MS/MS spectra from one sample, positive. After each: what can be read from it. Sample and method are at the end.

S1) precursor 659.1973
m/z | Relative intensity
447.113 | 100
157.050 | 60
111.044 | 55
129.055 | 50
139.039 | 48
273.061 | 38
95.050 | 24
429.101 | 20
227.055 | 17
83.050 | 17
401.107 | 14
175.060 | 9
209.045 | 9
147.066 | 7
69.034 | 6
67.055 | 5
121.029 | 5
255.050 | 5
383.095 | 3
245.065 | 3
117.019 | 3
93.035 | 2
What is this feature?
Tentative formulas, best first: C32H35O15+ (score 0.89, explains 90%). The first would be C32H34O15 as [M+H]+. If C32H35O15+: assigned ions: 447.113 C18H23O13+, 401.107 C17H21O11+, 273.061 C11H13O8+, 255.050 C11H11O7+, 227.055 C10H11O6+, 209.045 C10H9O5+, 175.060 C7H11O5+, 157.050 C7H9O4+, 147.066 C6H11O4+, 139.039 C7H7O3+, 129.055 C6H9O3+, 121.029 C7H5O2+, 111.044 C6H7O2+, 95.050 C6H7O+, 83.050 C5H7O+, 69.034 C4H5O+, 67.055 C5H7+. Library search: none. tR 246 s.

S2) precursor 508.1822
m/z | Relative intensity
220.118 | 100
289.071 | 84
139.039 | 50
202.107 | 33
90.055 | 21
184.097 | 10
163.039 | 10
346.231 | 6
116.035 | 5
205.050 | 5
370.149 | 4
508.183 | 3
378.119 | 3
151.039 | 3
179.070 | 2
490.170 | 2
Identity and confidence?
Composition C24H30NO11+; not identified further. A better scan would help confirm this. Estimated probability 0.90. tR 248 s.
Peak assignments: 508.183 = precursor; 370.149 = C17H24NO8+; 289.071 = C15H13O6+; 220.118 = C9H18NO5+; 205.050 = C11H9O4+; 202.107 = C9H16NO4+; 184.097 = C9H14NO3+; 163.039 = C9H7O3+; 139.039 = C7H7O3+; 116.035 = C4H6NO3+; 90.055 = C3H8NO2+

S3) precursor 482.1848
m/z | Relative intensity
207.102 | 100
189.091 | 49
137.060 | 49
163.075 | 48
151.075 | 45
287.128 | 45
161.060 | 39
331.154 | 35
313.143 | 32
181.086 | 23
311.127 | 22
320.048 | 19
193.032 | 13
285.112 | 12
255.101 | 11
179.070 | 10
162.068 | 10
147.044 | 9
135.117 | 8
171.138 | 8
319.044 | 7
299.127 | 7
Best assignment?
Best ion formula, uncertain: C23H32NO8S+. Estimated probability 0.83. tR 248 s.
Peak assignments: 331.154 = C19H23O5+; 313.143 = C19H21O4+; 311.127 = C19H19O4+; 287.128 = C17H19O4+; 285.112 = C17H17O4+; 255.101 = C16H15O3+; 207.102 = C12H15O3+; 193.032 = C10H9O2S+; 189.091 = C12H13O2+; 181.086 = C10H13O3+; 179.070 = C10H11O3+; 171.138 = C10H19O2+; 163.075 = C10H11O2+; 161.060 = C10H9O2+; 151.075 = C9H11O2+; 147.044 = C9H7O2+; 137.060 = C8H9O2+; 135.117 = C10H15+

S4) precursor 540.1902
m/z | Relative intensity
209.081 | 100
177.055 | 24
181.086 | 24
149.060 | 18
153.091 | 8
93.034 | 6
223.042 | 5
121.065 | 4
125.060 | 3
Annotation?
Low-mass fragments fit 93.034 C6H5O+. Tentative formulas, best first: C25H34NO10S+ (score 0.43, explains 98%). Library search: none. tR 250 s.

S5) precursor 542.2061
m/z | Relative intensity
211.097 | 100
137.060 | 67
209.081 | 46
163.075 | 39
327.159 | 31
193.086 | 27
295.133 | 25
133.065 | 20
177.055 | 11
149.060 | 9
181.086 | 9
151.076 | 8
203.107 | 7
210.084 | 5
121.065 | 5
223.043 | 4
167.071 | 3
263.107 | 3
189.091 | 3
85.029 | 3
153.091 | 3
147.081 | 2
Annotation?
Best ion formula, uncertain: C25H36NO10S+. A better scan would help confirm this. Estimated probability 0.79. tR 252 s.
Peak assignments: 327.159 = C20H23O4+; 295.133 = C19H19O3+; 223.043 = C11H11O3S+; 211.097 = C11H15O4+; 209.081 = C11H13O4+; 203.107 = C13H15O2+; 193.086 = C11H13O3+; 181.086 = C10H13O3+; 177.055 = C10H9O3+; 163.075 = C10H11O2+; 151.076 = C9H11O2+; 149.060 = C9H9O2+; 137.060 = C8H9O2+; 133.065 = C9H9O+; 121.065 = C8H9O+

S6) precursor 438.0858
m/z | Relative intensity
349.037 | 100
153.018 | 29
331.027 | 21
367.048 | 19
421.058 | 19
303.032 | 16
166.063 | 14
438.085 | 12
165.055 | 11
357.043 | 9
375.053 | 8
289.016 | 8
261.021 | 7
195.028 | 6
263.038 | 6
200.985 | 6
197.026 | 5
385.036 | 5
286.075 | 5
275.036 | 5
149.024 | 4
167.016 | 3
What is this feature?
Best ion formula, uncertain: C19H20NO9S+. Estimated probability 0.89. tR 253 s.
Peak assignments: 438.085 = precursor; 421.058 = C19H17O9S+ (loss of NH3); 375.053 = C18H15O7S+ (loss of CH5NO2); 367.048 = C16H15O8S+ (loss of C3H5NO); 357.043 = C18H13O6S+ (loss of CH7NO3); 349.037 = C16H13O7S+ (loss of C3H7NO2); 331.027 = C16H11O6S+; 303.032 = C15H11O5S+; 289.016 = C14H9O5S+; 286.075 = C12H16NO5S+; 263.038 = C13H11O4S+; 261.021 = C13H9O4S+; 200.985 = C7H5O5S+; 197.026 = C9H9O3S+; 195.028 = C9H7O5+; 166.063 = C9H10O3+•; 165.055 = C9H9O3+; 153.018 = C7H5O4+; 149.024 = C8H5O3+

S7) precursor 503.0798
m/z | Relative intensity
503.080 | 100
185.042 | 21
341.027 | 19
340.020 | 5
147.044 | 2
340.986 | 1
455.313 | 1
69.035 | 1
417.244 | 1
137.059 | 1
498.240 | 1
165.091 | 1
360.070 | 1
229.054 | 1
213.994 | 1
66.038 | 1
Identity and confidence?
Tentatively Myricetin-3-O-galactoside, O=c1c(OC2OC(CO)C(O)C(O)C2O)c(-c2cc(O)c(O)c(O)c2)oc2cc(O)cc(O)c12 or a related isomer (C21H20O13, [M+Na]+). Likely class: Flavonoids. Estimated probability 0.64. tR 257 s.
Chance of each structure for C21H20O13 [M+Na]+: 64% Myricetin-3-O-galactoside, O=c1c(OC2OC(CO)C(O)C(O)C2O)c(-c2cc(O)c(O)c(O)c2)oc2cc(O)cc(O)c12; 36% other
Peak assignments: 503.080 = precursor; 341.027 = C15H10NaO8+; 340.020 = C15H9NaO8+•; 185.042 = C6H10NaO5+; 147.044 = C9H7O2+

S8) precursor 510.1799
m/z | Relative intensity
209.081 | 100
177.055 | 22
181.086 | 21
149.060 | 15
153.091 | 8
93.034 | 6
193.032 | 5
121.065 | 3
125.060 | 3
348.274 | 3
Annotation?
Best ion formula, uncertain: C24H32NO9S+. A better scan would help confirm this. Estimated probability 0.77. tR 257 s.
Peak assignments: 209.081 = C11H13O4+; 193.032 = C10H9O2S+; 181.086 = C10H13O3+; 177.055 = C10H9O3+; 153.091 = C9H13O2+; 149.060 = C9H9O2+; 93.034 = C6H5O+

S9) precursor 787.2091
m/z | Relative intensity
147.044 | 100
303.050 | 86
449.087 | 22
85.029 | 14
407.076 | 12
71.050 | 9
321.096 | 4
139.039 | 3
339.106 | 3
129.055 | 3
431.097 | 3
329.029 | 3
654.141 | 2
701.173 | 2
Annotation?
C37H39O19+; most likely C37H38O19 as [M+H]+. No structure assigned. Estimated probability 0.90. tR 258 s.
Chance of each structure for C37H38O19 [M+H]+: 6% COc1cc(C=CC(=O)OCC2OC(Oc3c(-c4ccc(O)c(O)c4)oc4cc(OC5OC(C)C(O)C(O)C5O)cc(O)c4c3=O)C(O)C(O)C2O)ccc1O (in silico); 3% COc1cc(C=CC(=O)OC2C(Oc3c(-c4ccc(O)c(O)c4)oc4cc(O)cc(O)c4c3=O)OC(COC3OC(C)C(O)C(O)C3O)C(O)C2O)ccc1O; 3% CC1OC(OCC2OC(Oc3c(-c4ccc(O)c(O)c4)oc4cc(O)cc(O)c4c3=O)C(O)C(OC(=O)CC(=O)OCc3ccccc3)C2O)C(O)C(O)C1O; 88% other
Peak assignments: 449.087 = C24H17O9+; 407.076 = C22H15O8+; 303.050 = C15H11O7+; 147.044 = C9H7O2+; 85.029 = C4H5O2+; 71.050 = C4H7O+

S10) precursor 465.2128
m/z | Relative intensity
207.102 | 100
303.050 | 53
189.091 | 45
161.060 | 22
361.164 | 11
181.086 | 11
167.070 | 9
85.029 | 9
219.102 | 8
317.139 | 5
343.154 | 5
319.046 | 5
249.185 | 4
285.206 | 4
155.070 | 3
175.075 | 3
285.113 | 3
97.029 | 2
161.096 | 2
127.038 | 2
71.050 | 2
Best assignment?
Best ion formula, uncertain: C24H33O9+. Estimated probability 0.66. tR 266 s.
Chance of each structure for C24H32O9 [M+H]+: 13% COc1cc(C2Oc3c(OC)cc(CCCO)cc3C2CO)cc(OC)c1OC(CO)CO; 87% other
Peak assignments: 361.164 = C20H25O6+; 343.154 = C20H23O5+; 317.139 = C18H21O5+; 219.102 = C13H15O3+; 207.102 = C12H15O3+; 189.091 = C12H13O2+; 181.086 = C10H13O3+; 167.070 = C9H11O3+; 161.060 = C10H9O2+; 85.029 = C4H5O2+

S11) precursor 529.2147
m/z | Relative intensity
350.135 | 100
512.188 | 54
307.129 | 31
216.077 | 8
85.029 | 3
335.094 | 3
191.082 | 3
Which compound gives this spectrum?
C22H33N4O11+; most likely C22H29N3O11 as [M+NH4]+. No structure assigned. Estimated probability 0.89. tR 266 s.
Peak assignments: 512.188 = C22H30N3O11+ (loss of NH3); 350.135 = C16H20N3O6+; 307.129 = C15H19N2O5+; 216.077 = C11H10N3O2+

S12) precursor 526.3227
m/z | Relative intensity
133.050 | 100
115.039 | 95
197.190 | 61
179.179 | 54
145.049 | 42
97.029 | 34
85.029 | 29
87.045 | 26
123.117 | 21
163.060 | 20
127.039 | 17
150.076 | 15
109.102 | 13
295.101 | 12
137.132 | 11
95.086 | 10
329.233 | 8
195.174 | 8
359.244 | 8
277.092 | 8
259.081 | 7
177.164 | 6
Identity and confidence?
Tentatively CC(O)CCC1C(C)CC(OC2OC(COC3OCC(O)(CO)C3O)C(O)C(O)C2O)CC1(C)C or a related isomer (C24H44O11, [M+NH4]+). Estimated probability 0.51. tR 270 s.
Peak assignments: 359.244 = C19H35O6+; 329.233 = C18H33O5+; 277.092 = C11H17O8+; 259.081 = C11H15O7+; 197.190 = C13H25O+; 195.174 = C13H23O+; 179.179 = C13H23+; 177.164 = C13H21+; 163.060 = C6H11O5+; 150.076 = C5H12NO4+; 145.049 = C6H9O4+; 137.132 = C10H17+; 133.050 = C5H9O4+; 127.039 = C6H7O3+; 123.117 = C9H15+; 115.039 = C5H7O3+; 109.102 = C8H13+; 97.029 = C5H5O2+; 95.086 = C7H11+; 87.045 = C4H7O2+; 85.029 = C4H5O2+

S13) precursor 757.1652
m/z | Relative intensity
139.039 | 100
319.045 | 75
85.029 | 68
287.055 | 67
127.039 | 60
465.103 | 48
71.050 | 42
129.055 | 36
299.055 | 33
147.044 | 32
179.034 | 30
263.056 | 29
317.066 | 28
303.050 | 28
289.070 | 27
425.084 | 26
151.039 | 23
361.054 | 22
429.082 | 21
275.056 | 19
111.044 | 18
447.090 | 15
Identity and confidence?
Low-mass fragments fit 139.039 C7H7O3+, 129.055 C6H9O3+, 127.039 C6H7O3+, 111.044 C6H7O2+, 85.029 C4H5O2+, 71.050 C4H7O+. Formula: undetermined. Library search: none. tR 271 s.

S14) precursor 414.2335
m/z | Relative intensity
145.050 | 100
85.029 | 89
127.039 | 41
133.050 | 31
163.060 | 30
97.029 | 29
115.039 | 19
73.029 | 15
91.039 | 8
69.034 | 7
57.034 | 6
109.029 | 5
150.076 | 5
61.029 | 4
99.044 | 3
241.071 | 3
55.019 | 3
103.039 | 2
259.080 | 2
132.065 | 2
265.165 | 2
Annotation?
Tentatively hexyl 6-O-pentopyranosylhexopyranoside, CCCCCCOC1OC(COC2OCC(O)C(O)C2O)C(O)C(O)C1O or a related isomer (C17H32O10, [M+NH4]+). Likely class: Fatty Acyls. Estimated probability 0.53. tR 272 s.
Chance of each structure for C17H32O10 [M+NH4]+: 42% hexyl 6-O-pentopyranosylhexopyranoside, CCCCCCOC1OC(COC2OCC(O)C(O)C2O)C(O)C(O)C1O; 9% 1-Hexanol arabinosylglucoside, CCCCCCOC1OC(COC2OC(CO)C(O)C2O)C(O)C(O)C1O; 49% other
Peak assignments: 163.060 = C6H11O5+; 150.076 = C5H12NO4+; 145.050 = C6H9O4+; 133.050 = C5H9O4+; 127.039 = C6H7O3+; 115.039 = C5H7O3+; 109.029 = C6H5O2+; 97.029 = C5H5O2+; 91.039 = C3H7O3+; 85.029 = C4H5O2+; 73.029 = C3H5O2+; 69.034 = C4H5O+; 61.029 = C2H5O2+; 57.034 = C3H5O+

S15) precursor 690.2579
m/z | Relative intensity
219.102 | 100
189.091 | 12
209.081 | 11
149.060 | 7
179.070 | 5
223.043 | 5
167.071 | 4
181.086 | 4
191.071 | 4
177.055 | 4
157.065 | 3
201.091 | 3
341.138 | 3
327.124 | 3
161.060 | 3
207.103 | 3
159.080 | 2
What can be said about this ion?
Best ion formula, uncertain: C28H45NNaO17+. This ion alone may not settle the call. Estimated probability 0.65. tR 275 s.
Peak assignments: 223.043 = C5H12NaO8+; 219.102 = C13H15O3+; 209.081 = C11H13O4+; 189.091 = C12H13O2+; 179.070 = C10H11O3+; 167.071 = C9H11O3+; 149.060 = C9H9O2+

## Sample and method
Species: Synsepalum dulcificum
Instrument: Orbitrap Fusion
Study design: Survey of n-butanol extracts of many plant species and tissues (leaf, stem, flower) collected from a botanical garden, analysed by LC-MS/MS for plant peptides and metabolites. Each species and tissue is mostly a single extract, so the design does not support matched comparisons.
Material: leaf
Setting: botanical garden, adult live plants
Data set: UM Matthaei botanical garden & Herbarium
